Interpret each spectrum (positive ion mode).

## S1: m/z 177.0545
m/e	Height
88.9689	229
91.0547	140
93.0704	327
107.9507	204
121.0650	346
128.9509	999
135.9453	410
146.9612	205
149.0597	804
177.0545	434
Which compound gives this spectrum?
Tentative composition C10H9O3+. Much of the strong signal is not assigned to this ion. Retention 136 s.

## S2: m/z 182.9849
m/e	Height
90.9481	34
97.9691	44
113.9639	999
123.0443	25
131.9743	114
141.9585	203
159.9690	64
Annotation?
Reads as inorganic or metal-containing ion. Retention 137 s.

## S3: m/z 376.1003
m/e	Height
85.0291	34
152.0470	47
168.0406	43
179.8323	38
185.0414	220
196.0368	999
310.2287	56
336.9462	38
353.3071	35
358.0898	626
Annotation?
Tentative composition C16H19NNaO8+. Retention 138 s.
Peak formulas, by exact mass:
  358.0898: C16H17NNaO7+ loss of H2O
  196.0368: C10H7NNaO2+ loss of C6H12O6
  152.0470: C9H7NNa+
Structure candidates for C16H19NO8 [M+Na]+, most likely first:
  O=C(O)C(O)c1cn(C2OC(CO)C(O)C(O)C2O)c2ccccc12 (in silico): 16%
  not listed: 84%

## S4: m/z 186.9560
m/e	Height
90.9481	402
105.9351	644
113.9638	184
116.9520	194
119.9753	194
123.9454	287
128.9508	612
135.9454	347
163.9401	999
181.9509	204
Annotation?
Reads as inorganic or metal-containing ion. Retention 139 s.

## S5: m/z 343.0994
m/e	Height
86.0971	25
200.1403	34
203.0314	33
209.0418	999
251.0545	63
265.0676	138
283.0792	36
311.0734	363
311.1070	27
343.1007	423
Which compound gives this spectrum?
Ion C13H20NaO9+, likely [M+Na]+ of C13H20O9; structure open. Retention 142 s.
Peak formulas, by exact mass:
  343.1007: C13H20NaO9+ (precursor)
  311.0734: C12H16NaO8+ loss of CH4O
  209.0418: C8H10NaO5+ loss of C5H10O4
Structure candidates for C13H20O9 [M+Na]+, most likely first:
  COC1OC(CO)C(OC(C)=O)C(OC(C)=O)C1OC(C)=O: 7%
  COC1OC(COC(C)=O)C(O)C(OC(C)=O)C1OC(C)=O: 5%
  COC1(C(C)=O)OC(CO)C(O)C(O)C1(OC(C)=O)C(C)=O: 4%
  not listed: 84%

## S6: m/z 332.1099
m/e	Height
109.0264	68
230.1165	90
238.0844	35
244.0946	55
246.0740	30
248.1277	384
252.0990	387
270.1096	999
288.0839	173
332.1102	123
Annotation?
Tentative composition C15H19NNaO6+. Retention 144 s.
Peak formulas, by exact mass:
  332.1102: C15H19NNaO6+ (precursor)
  288.0839: C13H15NNaO5+ loss of C2H4O
  270.1096: C14H17NNaO3+ loss of CH2O3
  252.0990: C13H16O5+•
  248.1277: C14H18NO3+ loss of CHNaO3
  244.0946: C12H15NNaO3+ loss of C3H4O3
  230.1165: C12H17NNaO2+ loss of C3H2O4
  109.0264: C4H6NaO2+

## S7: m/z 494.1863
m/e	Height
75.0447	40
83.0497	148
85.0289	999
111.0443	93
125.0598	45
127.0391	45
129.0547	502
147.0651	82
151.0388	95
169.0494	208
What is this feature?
Tentatively COc1cc(C(=O)O)ccc1OC1OC(CO)C(O)C(O)C1OC1OC(C)C(O)C(O)C1O or a related isomer (C20H28O13, [M+NH4]+). Class: Tannins. Retention 149 s.
Peak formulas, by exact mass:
  169.0494: C8H9O4+
  151.0388: C8H7O3+
  147.0651: C6H11O4+
  129.0547: C6H9O3+
  127.0391: C6H7O3+
  125.0598: C7H9O2+
  111.0443: C6H7O2+
  85.0289: C4H5O2+
  83.0497: C5H7O+

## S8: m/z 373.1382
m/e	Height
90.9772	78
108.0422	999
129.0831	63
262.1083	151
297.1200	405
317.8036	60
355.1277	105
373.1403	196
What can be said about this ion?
Tentative composition C17H22N2NaO6+. This ion alone may not settle the call. Retention 149 s.
Peak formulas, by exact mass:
  373.1403: C17H22N2NaO6+ (precursor)
  355.1277: C17H20N2NaO5+ loss of H2O
  262.1083: C14H16NO4+ loss of C3H6NNaO2
  108.0422: C4H7NNaO+

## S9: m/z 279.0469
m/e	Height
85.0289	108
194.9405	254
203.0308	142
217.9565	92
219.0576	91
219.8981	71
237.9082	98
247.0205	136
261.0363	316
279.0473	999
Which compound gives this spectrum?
The ion is C11H12NaO7+. A better scan would help confirm this. Retention 149 s.

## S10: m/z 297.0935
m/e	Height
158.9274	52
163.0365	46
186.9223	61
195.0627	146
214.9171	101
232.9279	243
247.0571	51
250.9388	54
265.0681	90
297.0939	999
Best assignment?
Ion C12H18NaO7+, likely [M+Na]+ of C12H18O7; structure open. Retention 150 s.

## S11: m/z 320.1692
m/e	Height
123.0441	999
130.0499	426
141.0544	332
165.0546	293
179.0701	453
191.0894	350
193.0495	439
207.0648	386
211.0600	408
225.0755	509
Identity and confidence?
Tentative composition C14H26NO7+. Retention 151 s.
Peak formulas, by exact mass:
  225.0755: C11H13O5+ loss of C3H13NO2
  207.0648: C11H11O4+ loss of C3H15NO3
  165.0546: C9H9O3+ loss of C5H17NO4
  141.0544: C7H9O3+ loss of C7H17NO4
  123.0441: C7H7O2+ loss of C7H19NO5

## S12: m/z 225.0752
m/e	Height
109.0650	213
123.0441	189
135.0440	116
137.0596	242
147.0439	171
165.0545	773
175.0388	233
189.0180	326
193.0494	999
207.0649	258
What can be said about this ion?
Ion C11H13O5+, likely [M+H]+ of C11H12O5; structure open. Retention 151 s.
Peak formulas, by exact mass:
  207.0649: C11H11O4+ loss of H2O
  193.0494: C10H9O4+ loss of CH4O
  175.0388: C10H7O3+ loss of CH6O2
  165.0545: C9H9O3+ loss of C2H4O2
  147.0439: C9H7O2+ loss of C2H6O3
  137.0596: C8H9O2+ loss of C3H4O3
  135.0440: C8H7O2+ loss of C3H6O3
  123.0441: C7H7O2+ loss of C4H6O3
  109.0650: C7H9O+ loss of C4H4O4
Structure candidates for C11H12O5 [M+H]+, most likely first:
  COC1OC(=O)c2c(O)c(C)c(O)c(C)c21 (in silico): 7%
  COC(=O)C1=COC2OCC34OC3CC1C24: 6%
  COC(=O)c1c(C)cc(=O)c(O)c(O)c1C: 4%
  not listed: 83%

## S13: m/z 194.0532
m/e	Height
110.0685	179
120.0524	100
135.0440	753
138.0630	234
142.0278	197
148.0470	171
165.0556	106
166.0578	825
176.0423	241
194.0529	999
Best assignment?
Tentative composition C10H9O4+. The selected precursor is its M+1 isotope peak. Retention 151 s.

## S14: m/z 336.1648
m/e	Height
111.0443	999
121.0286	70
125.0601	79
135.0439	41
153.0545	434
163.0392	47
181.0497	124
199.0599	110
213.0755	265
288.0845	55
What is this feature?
Small ions: 125.0601 C7H9O2+, 111.0443 C6H7O2+. Retention 153 s.

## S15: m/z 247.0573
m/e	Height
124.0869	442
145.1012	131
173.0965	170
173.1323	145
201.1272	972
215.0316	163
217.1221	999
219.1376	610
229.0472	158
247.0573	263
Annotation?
The ion is C11H12NaO5+. This ion alone may not settle the call. Much of the strong signal is not assigned to this ion. Retention 153 s.

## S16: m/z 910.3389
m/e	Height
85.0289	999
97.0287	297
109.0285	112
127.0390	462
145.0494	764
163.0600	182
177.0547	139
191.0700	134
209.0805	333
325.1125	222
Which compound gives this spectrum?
Ion C35H60NO26+, likely [M+NH4]+ of C35H56O26; structure open. Retention 154 s.
Peak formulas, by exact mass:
  209.0805: C11H13O4+
  191.0700: C11H11O3+
  177.0547: C10H9O3+
  163.0600: C6H11O5+
  145.0494: C6H9O4+
  127.0390: C6H7O3+
  109.0285: C6H5O2+
  97.0287: C5H5O2+
  85.0289: C4H5O2+

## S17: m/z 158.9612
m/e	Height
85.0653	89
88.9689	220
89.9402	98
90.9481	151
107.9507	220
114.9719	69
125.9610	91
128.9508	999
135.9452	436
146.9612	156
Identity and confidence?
Reads as inorganic or metal-containing ion. Retention 155 s.

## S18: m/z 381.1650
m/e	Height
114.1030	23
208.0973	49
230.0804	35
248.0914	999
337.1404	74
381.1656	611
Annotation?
Tentative composition C18H25N2O7+. This ion alone may not settle the call. Retention 156 s.
Peak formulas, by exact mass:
  381.1656: C18H25N2O7+ (precursor)
  337.1404: C16H21N2O6+ loss of C2H4O
  248.0914: C13H14NO4+ loss of C5H11NO3
  208.0973: C11H14NO3+ loss of C7H11NO4

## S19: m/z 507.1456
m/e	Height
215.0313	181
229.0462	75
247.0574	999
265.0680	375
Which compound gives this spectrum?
Tentative composition C22H28NaO12+. Retention 156 s.
Peak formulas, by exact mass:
  265.0680: C11H14NaO6+
  247.0574: C11H12NaO5+
  215.0313: C10H8NaO4+

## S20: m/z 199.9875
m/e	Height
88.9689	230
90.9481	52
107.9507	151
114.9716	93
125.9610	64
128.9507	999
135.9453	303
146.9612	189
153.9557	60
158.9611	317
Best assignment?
Reads as inorganic or metal-containing ion. Retention 156 s.

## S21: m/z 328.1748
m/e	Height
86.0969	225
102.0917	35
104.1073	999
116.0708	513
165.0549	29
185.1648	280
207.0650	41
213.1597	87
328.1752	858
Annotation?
Tentative formulas, best first: C16H26NO6+ (score 0.72, explains 63%). Small ions: 116.0708 C5H10NO2+, 104.1073 C5H14NO+, 86.0969 C5H12N+. Retention 157 s.

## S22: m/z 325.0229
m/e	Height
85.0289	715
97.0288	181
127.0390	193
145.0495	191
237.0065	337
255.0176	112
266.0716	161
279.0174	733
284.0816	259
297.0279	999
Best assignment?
Tentative formulas, best first: C10H13O10S+ (score 0.33, explains 64%). Losses from the precursor: CO to 297.0279, CH2O2 to 279.0174. Small ions: 145.0495 C6H9O4+, 127.0390 C6H7O3+, 97.0288 C5H5O2+, 85.0289 C4H5O2+. Retention 160 s.

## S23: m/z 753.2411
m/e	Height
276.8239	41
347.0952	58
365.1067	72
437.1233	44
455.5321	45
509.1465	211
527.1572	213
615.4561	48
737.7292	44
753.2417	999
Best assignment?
Ion C29H46NaO21+, likely [M+Na]+ of C29H46O21; structure open. Retention 161 s.

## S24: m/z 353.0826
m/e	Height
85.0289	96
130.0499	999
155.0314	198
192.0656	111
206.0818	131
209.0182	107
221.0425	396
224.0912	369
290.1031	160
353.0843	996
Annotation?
Small ions: 130.0499 C5H8NO3+, 85.0289 C4H5O2+. Retention 162 s.

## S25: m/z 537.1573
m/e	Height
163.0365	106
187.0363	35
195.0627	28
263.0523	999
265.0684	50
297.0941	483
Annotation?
Ion C23H30NaO13+, likely [M+Na]+ of C23H30O13; structure open. Retention 162 s.
Peak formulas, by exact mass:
  265.0684: C11H14NaO6+
  263.0523: C11H12NaO6+
  163.0365: C7H8NaO3+

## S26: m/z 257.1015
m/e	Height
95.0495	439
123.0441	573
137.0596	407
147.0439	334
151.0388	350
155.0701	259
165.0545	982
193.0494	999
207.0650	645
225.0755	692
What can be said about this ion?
Ion C12H17O6+, likely [M+H]+ of C12H16O6; structure open. Retention 163 s.
Peak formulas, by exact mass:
  225.0755: C11H13O5+ loss of CH4O
  207.0650: C11H11O4+ loss of CH6O2
  193.0494: C10H9O4+ loss of C2H8O2
  165.0545: C9H9O3+ loss of C3H8O3
  155.0701: C8H11O3+ loss of C4H6O3
  151.0388: C8H7O3+ loss of C4H10O3
  147.0439: C9H7O2+ loss of C3H10O4
  137.0596: C8H9O2+ loss of C4H8O4
  123.0441: C7H7O2+ loss of C5H10O4
  95.0495: C6H7O+ loss of C6H10O5

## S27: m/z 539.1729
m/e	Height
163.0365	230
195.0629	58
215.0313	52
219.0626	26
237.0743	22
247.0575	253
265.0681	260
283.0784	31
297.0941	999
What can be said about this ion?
Ion C23H32NaO13+, likely [M+Na]+ of C23H32O13; structure open. Retention 164 s.
Peak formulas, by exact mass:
  297.0941: C12H18NaO7+
  265.0681: C11H14NaO6+
  247.0575: C11H12NaO5+
  215.0313: C10H8NaO4+
  195.0629: C8H12NaO4+
  163.0365: C7H8NaO3+

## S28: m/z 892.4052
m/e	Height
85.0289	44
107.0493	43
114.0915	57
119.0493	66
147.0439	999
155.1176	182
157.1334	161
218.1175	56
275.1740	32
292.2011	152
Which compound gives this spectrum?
Tentative composition C43H62N3O17+. Retention 164 s.
Peak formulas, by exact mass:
  218.1175: C13H16NO2+
  157.1334: C8H17N2O+
  155.1176: C8H15N2O+
  147.0439: C9H7O2+
  119.0493: C8H7O+
  114.0915: C6H12NO+
  107.0493: C7H7O+
  85.0289: C4H5O2+

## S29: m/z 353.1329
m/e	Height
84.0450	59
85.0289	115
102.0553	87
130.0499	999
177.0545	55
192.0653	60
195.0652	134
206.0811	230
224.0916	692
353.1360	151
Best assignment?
Tentative composition C16H21N2O7+. A better scan would help confirm this. Retention 165 s.
Peak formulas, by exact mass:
  353.1360: C16H21N2O7+ (precursor)
  224.0916: C11H14NO4+ loss of C5H7NO3
  206.0811: C11H12NO3+ loss of C5H9NO4
  195.0652: C10H11O4+ loss of C6H10N2O3
  192.0653: C10H10NO3+ loss of C6H11NO4
  177.0545: C10H9O3+ loss of C6H12N2O4
  130.0499: C5H8NO3+
  102.0553: C4H8NO2+
  85.0289: C4H5O2+
  84.0450: C4H6NO+

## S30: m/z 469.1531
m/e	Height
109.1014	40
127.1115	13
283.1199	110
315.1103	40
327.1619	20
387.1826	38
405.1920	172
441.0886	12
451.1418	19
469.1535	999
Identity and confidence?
Tentative formulas, best first: C23H25N4O5S+ (score 0.17, explains 72%). Small ions: 127.1115 C8H15O+, 109.1014 C8H13+. Retention 165 s.

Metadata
Organism or sample type: Stachytarpheta cayennensis
Instrument: Q Exactive
Preparation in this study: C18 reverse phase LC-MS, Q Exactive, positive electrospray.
Sample metadata: latitude and longitude as deposited: 21.64 N, 158.06 W; extract: methanol-water (4:1); material: plant; method: C18 reverse phase, positive mode, Q Exactive
Project: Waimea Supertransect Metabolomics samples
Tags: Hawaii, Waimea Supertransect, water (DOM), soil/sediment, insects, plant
